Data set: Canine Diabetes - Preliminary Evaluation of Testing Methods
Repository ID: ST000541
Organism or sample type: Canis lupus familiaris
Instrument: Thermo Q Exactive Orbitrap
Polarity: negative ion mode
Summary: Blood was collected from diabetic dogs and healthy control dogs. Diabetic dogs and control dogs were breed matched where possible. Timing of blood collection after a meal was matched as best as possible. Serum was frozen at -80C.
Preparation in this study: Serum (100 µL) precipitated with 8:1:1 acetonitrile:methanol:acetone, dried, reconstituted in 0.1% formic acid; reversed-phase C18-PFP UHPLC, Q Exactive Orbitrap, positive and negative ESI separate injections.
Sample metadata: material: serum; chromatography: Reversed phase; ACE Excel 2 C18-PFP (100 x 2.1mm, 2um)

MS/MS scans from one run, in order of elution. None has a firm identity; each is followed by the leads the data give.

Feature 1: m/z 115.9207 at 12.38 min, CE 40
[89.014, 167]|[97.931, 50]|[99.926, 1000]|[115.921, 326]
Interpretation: Likely inorganic or metal-containing ion. A better scan would help confirm this.

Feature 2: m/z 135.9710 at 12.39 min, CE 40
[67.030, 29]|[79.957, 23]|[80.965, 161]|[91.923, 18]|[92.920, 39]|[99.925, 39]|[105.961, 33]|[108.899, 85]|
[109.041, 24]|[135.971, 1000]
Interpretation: Ion C2H2NO4S-, likely [M-H]- of C2H3NO4S; structure open.

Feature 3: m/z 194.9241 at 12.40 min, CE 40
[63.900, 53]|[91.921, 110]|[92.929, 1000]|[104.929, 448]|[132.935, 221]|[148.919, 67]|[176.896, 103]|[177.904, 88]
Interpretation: Likely inorganic or metal-containing ion.

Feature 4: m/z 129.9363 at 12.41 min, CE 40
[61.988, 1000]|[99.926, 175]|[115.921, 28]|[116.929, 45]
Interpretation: Likely inorganic or metal-containing ion. The spectrum may be mixed.

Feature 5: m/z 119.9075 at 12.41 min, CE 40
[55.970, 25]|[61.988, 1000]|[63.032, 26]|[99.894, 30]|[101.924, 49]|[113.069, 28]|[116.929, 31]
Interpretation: Likely inorganic or metal-containing ion. The spectrum may be mixed.

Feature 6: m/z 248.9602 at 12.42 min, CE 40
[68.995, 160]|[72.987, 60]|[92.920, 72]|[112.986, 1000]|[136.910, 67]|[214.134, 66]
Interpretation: Likely inorganic or metal-containing ion.

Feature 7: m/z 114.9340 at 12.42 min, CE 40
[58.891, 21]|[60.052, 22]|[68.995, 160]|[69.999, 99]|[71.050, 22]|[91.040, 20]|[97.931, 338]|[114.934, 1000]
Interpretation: Likely inorganic or metal-containing ion. A better scan would help confirm this.

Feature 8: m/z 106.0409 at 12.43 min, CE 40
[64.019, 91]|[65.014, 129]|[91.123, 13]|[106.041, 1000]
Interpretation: Ion C5H4N3-, likely [M-H]- of C5H5N3; structure open. A better scan would help confirm this.
Annotated peaks: 106.041: precursor | 65.014: C3HN2- loss of C2H3N | 64.019: C4H2N- loss of CH2N2
